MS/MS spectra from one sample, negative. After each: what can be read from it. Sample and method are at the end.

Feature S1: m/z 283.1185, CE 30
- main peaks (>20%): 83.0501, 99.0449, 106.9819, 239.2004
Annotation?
The ion is C14H19O6-. This scan alone may not settle the call. Confidence 0.93. The spectrum may be mixed. Elutes at 2.1 min.

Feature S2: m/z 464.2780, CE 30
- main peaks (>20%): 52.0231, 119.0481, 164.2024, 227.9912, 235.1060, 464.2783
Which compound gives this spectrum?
Ion formula probably C22H43NO7P-. This scan alone may not settle the call. Elutes at 2.1 min.

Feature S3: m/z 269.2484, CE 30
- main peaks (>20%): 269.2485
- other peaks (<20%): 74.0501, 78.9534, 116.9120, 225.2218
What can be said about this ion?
Ion formula probably C17H33O2-. The spectrum may be mixed. Elutes at 2.1 min.

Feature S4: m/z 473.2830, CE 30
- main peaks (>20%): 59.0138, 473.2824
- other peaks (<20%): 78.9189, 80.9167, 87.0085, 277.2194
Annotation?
No confident formula. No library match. The spectrum may be mixed. Elutes at 2.1 min.

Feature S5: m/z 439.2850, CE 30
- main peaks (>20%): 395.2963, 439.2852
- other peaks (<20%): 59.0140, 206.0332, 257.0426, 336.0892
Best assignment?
Neutral losses: CO2 to 395.2963. Ion C28H39O4-, likely [M-H]- of C28H40O4; structure open. This scan alone may not settle the call. Confidence 0.83. The spectrum may be mixed. Elutes at 2.1 min.

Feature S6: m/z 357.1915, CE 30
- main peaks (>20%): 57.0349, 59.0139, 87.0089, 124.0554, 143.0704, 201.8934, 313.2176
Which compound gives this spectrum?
The ion is C18H29O7-. This scan alone may not settle the call. Confidence 0.96. The spectrum may be mixed. Elutes at 2.1 min.

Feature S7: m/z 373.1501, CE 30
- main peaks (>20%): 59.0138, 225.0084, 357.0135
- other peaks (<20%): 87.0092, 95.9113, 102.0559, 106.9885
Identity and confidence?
Ion formula probably C17H25O9-. This scan alone may not settle the call. Some main peaks are unassigned, so the spectrum may be mixed. The spectrum may be mixed. Elutes at 2.1 min.

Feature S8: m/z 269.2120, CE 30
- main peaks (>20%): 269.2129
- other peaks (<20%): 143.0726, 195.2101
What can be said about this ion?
The ion is C16H29O3-. This scan alone may not settle the call. Elutes at 2.1 min.

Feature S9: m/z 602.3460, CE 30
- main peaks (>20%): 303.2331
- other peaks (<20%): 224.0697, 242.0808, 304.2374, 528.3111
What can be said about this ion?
Probably LPC 20:4, C28H50NO7P, as [M+CH3COO]-. Confidence 0.80. Elutes at 2.1 min.

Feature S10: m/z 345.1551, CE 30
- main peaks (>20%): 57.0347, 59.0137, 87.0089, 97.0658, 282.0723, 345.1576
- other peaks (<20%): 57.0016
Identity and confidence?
Ion formula probably C16H25O8-. Confidence 0.81. The spectrum may be mixed. Elutes at 2.1 min.

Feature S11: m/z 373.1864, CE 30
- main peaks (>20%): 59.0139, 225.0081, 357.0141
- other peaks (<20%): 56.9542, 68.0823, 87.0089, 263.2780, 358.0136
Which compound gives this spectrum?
The ion is C18H29O8-. This scan alone may not settle the call. Some main peaks are unassigned, so the spectrum may be mixed. The spectrum may be mixed. Elutes at 2.1 min.

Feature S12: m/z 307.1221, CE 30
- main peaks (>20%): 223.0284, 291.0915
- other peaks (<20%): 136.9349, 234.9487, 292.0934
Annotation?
Formula candidates: C13H23O6S-, score 0.67. The first would be C13H24O6S as [M-H]-. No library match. Elutes at 2.1 min.

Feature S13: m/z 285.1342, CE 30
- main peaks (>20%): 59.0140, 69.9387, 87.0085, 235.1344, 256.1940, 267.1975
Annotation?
Ion formula probably C14H21O6-. This scan alone may not settle the call. The spectrum may be mixed. Elutes at 2.1 min.

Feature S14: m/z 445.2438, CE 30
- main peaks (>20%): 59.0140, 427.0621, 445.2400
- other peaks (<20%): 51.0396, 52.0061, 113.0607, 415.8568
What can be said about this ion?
Ion formula probably C22H37O9-. This scan alone may not settle the call. Confidence 0.74. The spectrum may be mixed. Elutes at 2.1 min.

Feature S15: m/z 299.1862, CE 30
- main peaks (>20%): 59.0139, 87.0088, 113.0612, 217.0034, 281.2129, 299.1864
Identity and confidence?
Ion formula probably C16H27O5-. Confidence 0.54. The spectrum may be mixed. Elutes at 2.1 min.

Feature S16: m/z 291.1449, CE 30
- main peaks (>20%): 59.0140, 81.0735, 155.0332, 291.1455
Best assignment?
Ion formula probably C13H23O7-. This ion alone may not settle the call. Elutes at 2.1 min.

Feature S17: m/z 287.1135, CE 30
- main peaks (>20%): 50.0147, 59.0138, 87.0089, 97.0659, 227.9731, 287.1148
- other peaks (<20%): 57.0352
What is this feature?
Ion formula probably C13H19O7-. Confidence 0.56. Elutes at 2.1 min.

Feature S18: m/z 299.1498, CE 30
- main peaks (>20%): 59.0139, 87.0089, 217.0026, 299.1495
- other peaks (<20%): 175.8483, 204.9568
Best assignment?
Ion formula probably C15H23O6-. This ion alone may not settle the call. The spectrum may be mixed. Elutes at 2.1 min.

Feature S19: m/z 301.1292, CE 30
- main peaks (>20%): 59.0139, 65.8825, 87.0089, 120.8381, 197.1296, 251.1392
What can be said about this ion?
Ion formula probably C14H21O7-. Confidence 0.59. The spectrum may be mixed. Elutes at 2.1 min.

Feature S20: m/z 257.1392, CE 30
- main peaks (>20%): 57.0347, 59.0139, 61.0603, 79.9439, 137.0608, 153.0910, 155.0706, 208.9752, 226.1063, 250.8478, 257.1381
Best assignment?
Ion formula probably C13H21O5-. The spectrum may be mixed. Elutes at 2.1 min.

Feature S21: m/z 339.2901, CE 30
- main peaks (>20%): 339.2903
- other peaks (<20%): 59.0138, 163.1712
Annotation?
Ion formula probably C21H39O3-. This scan alone may not settle the call. Confidence 0.88. Elutes at 2.1 min.

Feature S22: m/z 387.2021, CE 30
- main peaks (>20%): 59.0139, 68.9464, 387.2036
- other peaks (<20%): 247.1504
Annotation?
Ion formula probably C19H31O8-. Confidence 0.85. The spectrum may be mixed. Elutes at 2.1 min.

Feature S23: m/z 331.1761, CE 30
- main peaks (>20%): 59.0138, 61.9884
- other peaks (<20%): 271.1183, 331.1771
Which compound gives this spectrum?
The ion is C16H27O7-. This scan alone may not settle the call. Confidence 0.96. The spectrum may be mixed. Elutes at 2.1 min.

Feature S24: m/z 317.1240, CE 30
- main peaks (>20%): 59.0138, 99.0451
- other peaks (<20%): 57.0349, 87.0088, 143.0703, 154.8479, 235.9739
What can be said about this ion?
The ion is C14H21O8-. This scan alone may not settle the call. Confidence 0.93. The spectrum may be mixed. Elutes at 2.1 min.

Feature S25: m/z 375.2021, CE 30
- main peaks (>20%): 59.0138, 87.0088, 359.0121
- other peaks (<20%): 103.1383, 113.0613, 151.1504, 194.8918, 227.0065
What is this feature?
The ion is C18H31O8-. This scan alone may not settle the call. The spectrum may be mixed. Elutes at 2.1 min.

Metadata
Sample origin: Caenorhabditis elegans
MS platform: Thermo Orbitrap ID-X Tribrid
Medium: NGM plates with OP50, 51 mM NaCl
Genotype: wild type
Method: negative mode lipidomics, C18
Material: whole worms (day 1 adults)
Time: day 1 adult
Sample: sample source: C.Elegans tissue
Title: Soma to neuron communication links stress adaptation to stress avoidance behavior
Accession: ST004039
